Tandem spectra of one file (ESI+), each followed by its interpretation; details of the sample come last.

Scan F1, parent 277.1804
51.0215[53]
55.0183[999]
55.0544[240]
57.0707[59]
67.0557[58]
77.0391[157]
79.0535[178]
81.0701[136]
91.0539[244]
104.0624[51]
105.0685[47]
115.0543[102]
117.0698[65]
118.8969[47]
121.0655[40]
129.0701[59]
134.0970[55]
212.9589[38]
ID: Ion C17H25O3+, likely [M+H]+ of C17H24O3; structure open. Elutes at 101 s.
Peak formulas, by exact mass: 55.0183 C3H3O+; 55.0544 C4H7+; 57.0707 C4H9+; 77.0391 C6H5+; 79.0535 C6H7+; 81.0701 C6H9+; 91.0539 C7H7+; 115.0543 C9H7+; 117.0698 C9H9+; 129.0701 C10H9+

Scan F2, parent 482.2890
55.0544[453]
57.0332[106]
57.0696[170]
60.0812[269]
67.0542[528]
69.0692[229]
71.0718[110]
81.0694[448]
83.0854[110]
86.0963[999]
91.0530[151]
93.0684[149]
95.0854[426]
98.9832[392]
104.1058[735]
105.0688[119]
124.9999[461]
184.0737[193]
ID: By mass alone: 105.0688 C8H9+, 95.0854 C7H11+, 86.0963 C5H12N+, 83.0854 C6H11+, 81.0694 C6H9+, 69.0692 C5H9+, 67.0542 C5H7+, 60.0812 C3H10N+, 57.0696 C4H9+, 57.0332 C3H5O+, 55.0544 C4H7+. Elutes at 74 s.

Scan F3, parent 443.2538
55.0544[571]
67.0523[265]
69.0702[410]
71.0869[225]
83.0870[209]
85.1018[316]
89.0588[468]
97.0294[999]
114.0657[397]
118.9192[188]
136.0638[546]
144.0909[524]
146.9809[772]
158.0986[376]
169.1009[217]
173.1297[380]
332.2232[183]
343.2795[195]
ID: By mass alone: 169.1009 C13H13+, 114.0657 C4H8N3O+, 89.0588 C4H9O2+, 85.1018 C6H13+, 69.0702 C5H9+, 55.0544 C4H7+. Elutes at 96 s.

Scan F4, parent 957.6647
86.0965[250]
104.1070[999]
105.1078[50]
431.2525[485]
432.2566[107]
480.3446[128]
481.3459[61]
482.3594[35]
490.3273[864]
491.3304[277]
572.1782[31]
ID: Tentatively the lipid LPC O-15:0 (C23H50NO6P, [2M+Na]+). This ion alone may not settle the call. Elutes at 117 s.
Peak formulas, by exact mass: 86.0965 C5H12N+; 104.1070 C5H14NO+

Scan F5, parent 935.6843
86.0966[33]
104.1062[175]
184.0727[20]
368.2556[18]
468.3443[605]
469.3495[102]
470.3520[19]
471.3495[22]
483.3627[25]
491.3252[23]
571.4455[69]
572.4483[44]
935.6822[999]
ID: Likely the lipid LPC O-15:0 (C23H50NO6P, [2M+H]+). This ion alone may not settle the call. Elutes at 116 s.
Peak formulas, by exact mass: 86.0966 C5H12N+; 104.1062 C5H14NO+; 571.4455 C28H64N2O7P+; 935.6822 C46H101N2O12P2+ (precursor)

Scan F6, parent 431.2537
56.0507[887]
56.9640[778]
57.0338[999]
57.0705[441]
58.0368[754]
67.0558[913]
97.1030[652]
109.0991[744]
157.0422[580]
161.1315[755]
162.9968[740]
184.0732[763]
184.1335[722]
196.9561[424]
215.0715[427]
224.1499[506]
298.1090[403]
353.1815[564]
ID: By mass alone: 161.1315 C12H17+, 57.0705 C4H9+, 57.0338 C3H5O+. Elutes at 106 s.

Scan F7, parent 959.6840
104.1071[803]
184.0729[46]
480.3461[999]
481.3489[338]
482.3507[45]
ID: Tentative composition C48H101N2O12P2+. Elutes at 127 s.
Peak formulas, by exact mass: 104.1071 C5H14NO+; 184.0729 C5H15NO4P+

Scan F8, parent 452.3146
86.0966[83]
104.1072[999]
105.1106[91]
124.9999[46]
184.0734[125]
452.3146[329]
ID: Ion C22H47NO6P+, likely [M+H]+ of C22H46NO6P; structure open. Elutes at 60 s.
Peak formulas, by exact mass: 86.0966 C5H12N+; 104.1072 C5H14NO+; 124.9999 C2H6O4P+; 184.0734 C5H15NO4P+; 452.3146 C22H47NO6P+ (precursor)

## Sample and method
Organism: Tunicata
MS platform: 6545 Q-TOF LC/MS
Preparation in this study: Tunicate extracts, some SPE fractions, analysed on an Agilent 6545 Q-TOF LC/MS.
Material: tunicate
Method: Agilent 6545 Q-TOF LC/MS
Data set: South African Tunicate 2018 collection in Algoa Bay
